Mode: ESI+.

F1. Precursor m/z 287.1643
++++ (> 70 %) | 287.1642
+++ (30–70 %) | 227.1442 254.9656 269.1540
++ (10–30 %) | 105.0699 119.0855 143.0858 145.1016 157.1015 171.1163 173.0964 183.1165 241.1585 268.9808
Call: The ion is C18H23O3+. Estimated probability 1.00. Elutes at 8.9 min.
Peaks: 105.0699 C8H9+; 119.0855 C9H11+; 143.0858 C11H11+; 157.1015 C12H13+; 171.1163 C13H15+; 173.0964 C12H13O+; 183.1165 C14H15+; 241.1585 C17H21O+ (loss of CH2O2); 269.1540 C18H21O2+ (loss of H2O); 287.1642 C18H23O3+ precursor

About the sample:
Source given for the study: environmental samples
Acquired on: Q Exactive
Study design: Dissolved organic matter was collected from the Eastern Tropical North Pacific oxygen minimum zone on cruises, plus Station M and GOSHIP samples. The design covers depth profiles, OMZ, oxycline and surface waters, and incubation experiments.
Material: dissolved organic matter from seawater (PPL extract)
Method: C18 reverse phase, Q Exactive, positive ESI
Extract: solid phase extraction (PPL), methanol
Title: Lab ETNP 2017 and 2018
